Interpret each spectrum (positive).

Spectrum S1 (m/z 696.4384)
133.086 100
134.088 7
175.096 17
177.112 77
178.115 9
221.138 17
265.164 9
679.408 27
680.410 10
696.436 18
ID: Tentatively HO-PEG15-OH, OCCOCCOCCOCCOCCOCCOCCOCCOCCOCCOCCOCCOCCOCCOCCO (C30H62O16, [M+NH4]+). Class: Organooxygen compounds. Observed at 4.3 min.
Peak assignments: 133.086 C6H13O3+ | 175.096 C8H15O4+ | 177.112 C8H17O4+ | 221.138 C10H21O5+ | 265.164 C12H25O6+ | 679.408 C30H63O16+ | 696.436 precursor
Ranked candidates for C30H62O16 [M+NH4]+: 0.69 HO-PEG15-OH, OCCOCCOCCOCCOCCOCCOCCOCCOCCOCCOCCOCCOCCOCCOCCO | 0.31 not listed

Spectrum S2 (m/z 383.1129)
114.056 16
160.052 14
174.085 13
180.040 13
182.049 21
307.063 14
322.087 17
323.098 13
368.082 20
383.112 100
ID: Composition C21H19O7+; not identified further. This scan alone may not settle the call. Observed at 6.0 min.

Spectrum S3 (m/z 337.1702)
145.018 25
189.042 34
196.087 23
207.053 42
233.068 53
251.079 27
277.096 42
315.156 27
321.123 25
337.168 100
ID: Reads as calcium adduct ion (CaC17H29O4+). Observed at 4.2 min.

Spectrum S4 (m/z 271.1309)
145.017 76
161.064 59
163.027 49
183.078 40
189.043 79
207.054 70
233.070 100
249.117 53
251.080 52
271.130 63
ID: Reads as calcium adduct ion (CaC9H24N2O3Na+). Observed at 3.8 min.

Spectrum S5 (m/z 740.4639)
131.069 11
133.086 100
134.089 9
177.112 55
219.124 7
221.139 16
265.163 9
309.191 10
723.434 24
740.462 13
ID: Tentatively HO-PEG16-OH, OCCOCCOCCOCCOCCOCCOCCOCCOCCOCCOCCOCCOCCOCCOCCOCCO (C32H66O17, [M+NH4]+). Class: Organooxygen compounds. Observed at 4.4 min.
Peak assignments: 131.069 C6H11O3+ | 133.086 C6H13O3+ | 177.112 C8H17O4+ | 219.124 C10H19O5+ | 221.139 C10H21O5+ | 265.163 C12H25O6+ | 309.191 C14H29O7+ | 723.434 C32H67O17+ | 740.462 precursor
Ranked candidates for C32H66O17 [M+NH4]+: 0.66 HO-PEG16-OH, OCCOCCOCCOCCOCCOCCOCCOCCOCCOCCOCCOCCOCCOCCOCCOCCO | 0.34 not listed

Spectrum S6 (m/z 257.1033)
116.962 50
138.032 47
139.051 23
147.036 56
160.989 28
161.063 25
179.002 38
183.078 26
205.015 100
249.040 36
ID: Reads as metal adduct ion. This scan alone may not settle the call. Observed at 3.7 min.

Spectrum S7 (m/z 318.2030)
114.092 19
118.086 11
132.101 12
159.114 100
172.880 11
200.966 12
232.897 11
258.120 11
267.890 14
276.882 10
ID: Tentative composition C14H28N3O5+. This scan alone may not settle the call. Observed at 2.3 min.
Peak assignments: 114.092 C6H12NO+ | 118.086 C5H12NO2+ | 132.101 C6H14NO2+ | 159.114 C7H15N2O2+
Ranked candidates for C14H27N3O5 [M+H]+: 0.12 Ser-Val-Leu, CC(C)CC(NC(=O)C(NC(=O)C(N)CO)C(C)C)C(=O)O | 0.10 Ser-Val-Ile, CCC(C)C(NC(=O)C(NC(=O)C(N)CO)C(C)C)C(=O)O | 0.03 CC(C)CC(NC(=O)C(NC(=O)C(O)CN)C(C)C)C(=O)O | 0.75 not listed

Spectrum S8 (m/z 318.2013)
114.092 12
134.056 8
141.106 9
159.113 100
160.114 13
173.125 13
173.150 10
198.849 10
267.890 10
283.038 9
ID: Tentative composition C14H28N3O5+. Observed at 2.3 min.
Peak assignments: 114.092 C6H12NO+ | 134.056 C3H8N3O3+ | 159.113 C7H15N2O2+
Ranked candidates for C14H27N3O5 [M+H]+: 0.05 Ser-Val-Leu, CC(C)CC(NC(=O)C(NC(=O)C(N)CO)C(C)C)C(=O)O | 0.04 Ser-Val-Ile, CCC(C)C(NC(=O)C(NC(=O)C(N)CO)C(C)C)C(=O)O | 0.03 Val-Ser-Ile, CCC(C)C(NC(=O)C(CO)NC(=O)C(N)C(C)C)C(=O)O | 0.88 not listed

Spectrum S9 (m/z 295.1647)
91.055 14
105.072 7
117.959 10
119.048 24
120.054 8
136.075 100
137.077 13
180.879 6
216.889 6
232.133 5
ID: C15H23N2O4+; most likely C15H22N2O4 as [M+H]+. No structure assigned. Class: Carboxylic acids and derivatives. Observed at 2.4 min.
Peak assignments: 91.055 C7H7+ | 105.072 C8H9+ | 119.048 C8H7O+ | 136.075 C8H10NO+ | 232.133 C14H18NO2+

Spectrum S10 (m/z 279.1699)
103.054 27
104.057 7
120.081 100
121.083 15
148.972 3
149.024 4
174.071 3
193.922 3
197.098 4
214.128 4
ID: [M+H]+ of C15H22N2O3; a weak lead is Phenylalanylisoleucine, CCC(C)C(NC(=O)C(N)Cc1ccccc1)C(=O)O or something close to it. Class: Carboxylic acids and derivatives. This scan alone may not settle the call. Observed at 3.1 min.
Peak assignments: 103.054 C8H7+ | 120.081 C8H10N+ | 149.024 C8H5O3+
Ranked candidates for C15H22N2O3 [M+H]+: 0.07 H-Phe-Leu-OH, CC(C)CC(NC(=O)C(N)Cc1ccccc1)C(=O)O | 0.04 Phenylalanylisoleucine, CCC(C)C(NC(=O)C(N)Cc1ccccc1)C(=O)O | 0.89 not listed

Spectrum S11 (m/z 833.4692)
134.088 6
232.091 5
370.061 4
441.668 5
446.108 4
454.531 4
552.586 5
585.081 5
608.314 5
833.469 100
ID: Tentative composition C36H74NaO19+. This ion alone may not settle the call. Observed at 4.6 min.

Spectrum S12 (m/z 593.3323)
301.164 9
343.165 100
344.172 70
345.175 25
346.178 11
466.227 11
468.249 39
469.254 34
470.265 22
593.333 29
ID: C33H45N4O6+; most likely C33H44N4O6 as [M+H]+. No structure assigned. Class: Tetrapyrroles and derivatives. Observed at 5.3 min.
Peak assignments: 466.227 C26H32N3O5+ | 469.254 C28H37O6+ | 593.333 precursor
Ranked candidates for C33H44N4O6 [M+H]+: 0.12 CCC1=C(C)C(=O)NC1CC1=NC(=Cc2[nH]c(CC3NC(=O)C(CC)C3C)c(C)c2CCC(=O)O)C(CCC(=O)O)=C1C (in silico) | 0.04 CCC=C(C)C(Cc1[nH]c(C=C2N=C(CC3NC(=O)C(C)=C3CC)C(C)=C2CCC(=O)O)c(CCC(=O)O)c1C)NC=O | 0.84 not listed

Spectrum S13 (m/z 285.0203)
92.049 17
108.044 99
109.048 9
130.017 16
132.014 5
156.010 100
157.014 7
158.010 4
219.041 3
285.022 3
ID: Likely Sulfachloropyridazine, Nc1ccc(S(=O)(=O)Nc2ccc(Cl)nn2)cc1 (C10H9ClN4O2S, [M+H]+). Class: Benzene and substituted derivatives. Observed at 3.7 min.
Peak assignments: 92.049 C6H6N+ (*c1ccc(N)cc1) | 108.044 C6H6NO+ | 130.017 C4H5ClN3+ (*Nc1ccc(Cl)nn1) | 156.010 C6H6NO2S+ (*S(=O)(=O)c1ccc(N)cc1) | 285.022 precursor
Ranked candidates for C10H9ClN4O2S [M+H]+: 0.89 Sulfachloropyridazine, Nc1ccc(S(=O)(=O)Nc2ccc(Cl)nn2)cc1 | 0.04 Sulfaclozine, Nc1ccc(S(=O)(=O)Nc2cncc(Cl)n2)cc1 | 0.07 not listed

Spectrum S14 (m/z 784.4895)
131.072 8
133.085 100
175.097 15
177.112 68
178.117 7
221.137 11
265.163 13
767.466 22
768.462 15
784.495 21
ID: [M+NH4]+ of C34H70O18; probably HO-PEG17-OH, OCCOCCOCCOCCOCCOCCOCCOCCOCCOCCOCCOCCOCCOCCOCCOCCOCCO or a near isomer. Class: Organooxygen compounds. Observed at 4.5 min.
Peak assignments: 131.072 C6H11O3+ | 133.085 C6H13O3+ | 175.097 C8H15O4+ | 177.112 C8H17O4+ | 221.137 C10H21O5+ | 265.163 C12H25O6+ | 767.466 C34H71O18+ | 768.462 C33H70NO18+ | 784.495 precursor
Ranked candidates for C34H70O18 [M+NH4]+: 0.34 HO-PEG17-OH, OCCOCCOCCOCCOCCOCCOCCOCCOCCOCCOCCOCCOCCOCCOCCOCCOCCO | 0.66 not listed

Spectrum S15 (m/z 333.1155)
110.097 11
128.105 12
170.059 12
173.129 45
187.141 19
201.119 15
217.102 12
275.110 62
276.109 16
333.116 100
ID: By mass alone: 110.097 C7H12N+. No confident formula. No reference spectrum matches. Observed at 2.5 min.

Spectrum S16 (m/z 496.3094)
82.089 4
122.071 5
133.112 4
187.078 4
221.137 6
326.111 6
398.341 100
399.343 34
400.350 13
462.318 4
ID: Tentative composition C27H46NO5S+. Class: Steroids and steroid derivatives. Observed at 5.3 min.
Peak assignments: 398.341 C27H44NO+ | 462.318 C27H44NO5+
Ranked candidates for C27H45NO5S [M+H]+: 0.39 CC(C)CCCC(C)C1CCC2C3CC(=NO)C4=CC(OS(=O)(=O)O)CCC4(C)C3CCC12C | 0.03 CC(C)CCCC(C)C1CCC2C3C(OS(=O)(=O)O)CC4=CC(=O)NCCC4(C)C3CCC12C (in silico) | 0.58 not listed

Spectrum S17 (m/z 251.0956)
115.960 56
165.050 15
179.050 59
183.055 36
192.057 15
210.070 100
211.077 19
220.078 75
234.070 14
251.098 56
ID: Mass differences fit NH3 to 234.070. Ranked ion formulas (unconfirmed): C11H15N4OS+, score 0.58; C13H16ClN2O+, score 0.42. Top candidate: [M+H]+ of C11H14N4OS. If C11H15N4OS+: fragments: 234.070 C11H12N3OS+, 210.070 C9H12N3OS+, 192.057 C9H10N3S+. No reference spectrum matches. Observed at 2.6 min.

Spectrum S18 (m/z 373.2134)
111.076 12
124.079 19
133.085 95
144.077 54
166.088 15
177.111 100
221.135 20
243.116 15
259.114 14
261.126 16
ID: Ranked ion formulas (unconfirmed): C21H29N2O4+, score 0.09. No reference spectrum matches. Observed at 4.4 min.

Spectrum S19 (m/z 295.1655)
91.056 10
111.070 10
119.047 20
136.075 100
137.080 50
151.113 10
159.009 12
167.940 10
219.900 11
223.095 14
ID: C15H23N2O4+; most likely C15H22N2O4 as [M+H]+. No structure assigned. Class: Carboxylic acids and derivatives. Observed at 1.7 min.
Peak assignments: 91.056 C7H7+ | 119.047 C8H7O+ | 136.075 C8H10NO+ | 137.080 C5H13O4+ | 223.095 C12H15O4+

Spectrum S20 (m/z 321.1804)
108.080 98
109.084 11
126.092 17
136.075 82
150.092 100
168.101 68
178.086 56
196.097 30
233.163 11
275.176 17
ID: C17H25N2O4+; most likely C17H24N2O4 as [M+H]+. No structure assigned. Observed at 5.1 min.
Peak assignments: 108.080 C7H10N+ | 126.092 C7H12NO+ | 136.075 C8H10NO+ | 150.092 C9H12NO+ | 168.101 C9H14NO2+ | 178.086 C10H12NO2+ | 196.097 C10H14NO3+ | 233.163 C14H21N2O+ | 275.176 C16H23N2O2+

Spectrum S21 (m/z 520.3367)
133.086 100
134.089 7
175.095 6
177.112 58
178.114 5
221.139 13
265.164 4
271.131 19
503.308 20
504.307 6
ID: Likely undecaethylene glycol, OCCOCCOCCOCCOCCOCCOCCOCCOCCOCCOCCO (C22H46O12, [M+NH4]+). This scan alone may not settle the call. Observed at 3.8 min.
Peak assignments: 133.086 C6H13O3+ (*CCOCCOCCO) | 175.095 C8H15O4+ | 177.112 C8H17O4+ (*CCOCCOCCOCCO) | 221.139 C10H21O5+ (*CCOCCOCCOCCOCCO) | 271.131 C17H19O3+ | 503.308 C22H47O12+
Ranked candidates for C22H46O12 [M+NH4]+: 0.79 undecaethylene glycol, OCCOCCOCCOCCOCCOCCOCCOCCOCCOCCOCCO | 0.21 not listed

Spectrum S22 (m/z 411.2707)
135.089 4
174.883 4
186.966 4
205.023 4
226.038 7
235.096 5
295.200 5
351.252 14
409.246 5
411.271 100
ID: Mass differences fit C2H4O2 to 351.252. No confident formula. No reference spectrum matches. Observed at 5.7 min.

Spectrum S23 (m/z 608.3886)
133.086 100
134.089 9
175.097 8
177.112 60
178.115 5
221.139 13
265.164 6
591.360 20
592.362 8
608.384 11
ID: Likely HO-PEG13-OH, OCCOCCOCCOCCOCCOCCOCCOCCOCCOCCOCCOCCOCCO (C26H54O14, [M+NH4]+). Class: Organooxygen compounds. Observed at 4.1 min.
Peak assignments: 133.086 C6H13O3+ (*CCOCCOCCO) | 175.097 C8H15O4+ | 177.112 C8H17O4+ (*CCOCCOCCOCCO) | 221.139 C10H21O5+ (*CCOCCOCCOCCOCCO) | 265.164 C12H25O6+ (*CCOCCOCCOCCOCCOCCO) | 591.360 C26H55O14+ | 608.384 precursor
Ranked candidates for C26H54O14 [M+NH4]+: 0.74 HO-PEG13-OH, OCCOCCOCCOCCOCCOCCOCCOCCOCCOCCOCCOCCOCCO | 0.26 not listed

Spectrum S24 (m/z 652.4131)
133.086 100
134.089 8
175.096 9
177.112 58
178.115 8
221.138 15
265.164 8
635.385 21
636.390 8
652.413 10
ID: Likely HO-PEG14-OH, OCCOCCOCCOCCOCCOCCOCCOCCOCCOCCOCCOCCOCCOCCO (C28H58O15, [M+NH4]+). Class: Organooxygen compounds. Observed at 4.2 min.
Peak assignments: 133.086 C6H13O3+ (*CCOCCOCCO) | 175.096 C8H15O4+ | 177.112 C8H17O4+ (*CCOCCOCCOCCO) | 221.138 C10H21O5+ (*CCOCCOCCOCCOCCO) | 265.164 C12H25O6+ (*CCOCCOCCOCCOCCOCCO) | 635.385 C28H59O15+ | 652.413 precursor
Ranked candidates for C28H58O15 [M+NH4]+: 0.84 HO-PEG14-OH, OCCOCCOCCOCCOCCOCCOCCOCCOCCOCCOCCOCCOCCOCCO | 0.16 not listed

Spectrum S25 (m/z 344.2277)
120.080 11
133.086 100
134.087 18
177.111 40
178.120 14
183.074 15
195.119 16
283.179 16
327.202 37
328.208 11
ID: Tentatively heptaethylene glycol, OCCOCCOCCOCCOCCOCCOCCO (C14H30O8, [M+NH4]+). Observed at 2.9 min.
Peak assignments: 133.086 C6H13O3+ | 177.111 C8H17O4+ | 327.202 C14H31O8+
Ranked candidates for C14H30O8 [M+NH4]+: 0.56 heptaethylene glycol, OCCOCCOCCOCCOCCOCCOCCO | 0.44 not listed

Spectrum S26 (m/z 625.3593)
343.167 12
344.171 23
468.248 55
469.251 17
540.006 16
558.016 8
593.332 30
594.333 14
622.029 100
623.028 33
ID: Composition C34H49N4O7+; not identified further. This scan alone may not settle the call. Some main peaks are unassigned, so the spectrum may be mixed. Observed at 5.4 min.

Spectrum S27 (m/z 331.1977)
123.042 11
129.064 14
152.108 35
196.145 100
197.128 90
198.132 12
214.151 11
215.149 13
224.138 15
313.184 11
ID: C14H27N4O5+; most likely C14H26N4O5 as [M+H]+. No structure assigned. Observed at 0.6 min.
Peak assignments: 129.064 C5H9N2O2+ | 152.108 C9H14NO+ | 196.145 C10H18N3O+ | 197.128 C10H17N2O2+ | 215.149 C9H19N4O2+ | 224.138 C11H18N3O2+ | 313.184 C14H25N4O4+
Ranked candidates for C14H26N4O5 [M+H]+: 0.45 Gln-Leu-Ala, CC(C)CC(NC(=O)C(N)CCC(N)=O)C(=O)NC(C)C(=O)O | 0.11 Gln-Ile-Ala, CCC(C)C(NC(=O)C(N)CCC(N)=O)C(=O)NC(C)C(=O)O | 0.44 not listed

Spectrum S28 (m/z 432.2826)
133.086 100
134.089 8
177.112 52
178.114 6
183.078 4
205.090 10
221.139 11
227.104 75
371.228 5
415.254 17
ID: Tentatively Nonaethylene glycol, OCCOCCOCCOCCOCCOCCOCCOCCOCCO (C18H38O10, [M+NH4]+). Class: Organooxygen compounds. Observed at 3.4 min.
Peak assignments: 133.086 C6H13O3+ | 177.112 C8H17O4+ | 183.078 C13H11O+ | 221.139 C10H21O5+ | 227.104 C15H15O2+ | 371.228 C16H35O9+ | 415.254 C18H39O10+
Ranked candidates for C18H38O10 [M+NH4]+: 0.68 Nonaethylene glycol, OCCOCCOCCOCCOCCOCCOCCOCCOCCO | 0.32 not listed

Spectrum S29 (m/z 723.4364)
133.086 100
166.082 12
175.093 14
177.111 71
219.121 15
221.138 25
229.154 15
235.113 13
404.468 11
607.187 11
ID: Likely HO-PEG16-OH, OCCOCCOCCOCCOCCOCCOCCOCCOCCOCCOCCOCCOCCOCCOCCOCCO (C32H66O17, [M+H]+). Observed at 4.5 min.
Peak assignments: 133.086 C6H13O3+ (*CCOCCOCCO) | 177.111 C8H17O4+ (*CCOCCOCCOCCO) | 219.121 C10H19O5+ | 221.138 C10H21O5+ (*CCOCCOCCOCCOCCO) | 235.113 C17H15O+
Ranked candidates for C32H66O17 [M+H]+: 0.86 HO-PEG16-OH, OCCOCCOCCOCCOCCOCCOCCOCCOCCOCCOCCOCCOCCOCCOCCOCCO | 0.14 not listed

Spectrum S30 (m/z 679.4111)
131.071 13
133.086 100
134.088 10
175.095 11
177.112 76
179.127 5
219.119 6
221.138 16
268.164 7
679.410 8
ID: Tentatively HO-PEG15-OH, OCCOCCOCCOCCOCCOCCOCCOCCOCCOCCOCCOCCOCCOCCOCCO (C30H62O16, [M+H]+). Observed at 4.3 min.
Peak assignments: 131.071 C6H11O3+ | 133.086 C6H13O3+ | 175.095 C8H15O4+ | 177.112 C8H17O4+ | 179.127 C8H19O4+ | 219.119 C17H15+ | 221.138 C10H21O5+ | 679.410 precursor
Ranked candidates for C30H62O16 [M+H]+: 0.58 HO-PEG15-OH, OCCOCCOCCOCCOCCOCCOCCOCCOCCOCCOCCOCCOCCOCCOCCO | 0.42 not listed

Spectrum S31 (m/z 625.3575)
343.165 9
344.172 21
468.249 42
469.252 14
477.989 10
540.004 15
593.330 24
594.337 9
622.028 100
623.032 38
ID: Composition C34H49N4O7+; not identified further. This scan alone may not settle the call. Some main peaks are unassigned, so the spectrum may be mixed. Observed at 5.3 min.

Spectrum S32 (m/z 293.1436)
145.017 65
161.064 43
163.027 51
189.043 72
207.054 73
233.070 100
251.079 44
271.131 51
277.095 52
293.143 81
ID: Reads as calcium adduct ion (CaC15H25O3+). Observed at 4.0 min.

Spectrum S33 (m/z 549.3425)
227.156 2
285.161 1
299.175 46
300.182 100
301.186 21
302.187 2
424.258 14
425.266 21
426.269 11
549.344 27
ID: C32H45N4O4+; most likely C32H44N4O4 as [M+H]+. No structure assigned. Class: Tetrapyrroles and derivatives. This scan alone may not settle the call. Observed at 6.0 min.
Peak assignments: 299.175 C18H23N2O2+ | 425.266 C27H37O4+ | 549.344 precursor

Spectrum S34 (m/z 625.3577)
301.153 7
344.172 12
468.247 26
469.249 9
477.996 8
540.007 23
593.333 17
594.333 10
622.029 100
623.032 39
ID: Tentative composition C34H49N4O7+. This scan alone may not settle the call. Some main peaks are unassigned, so the spectrum may be mixed. Observed at 5.5 min.

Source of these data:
Species: Homo sapiens
Instrument: maXis
Study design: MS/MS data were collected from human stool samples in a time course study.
Method: maXis instrument, MS/MS
Material: stool
Project: Human Stool Study from Human Stool
Accession: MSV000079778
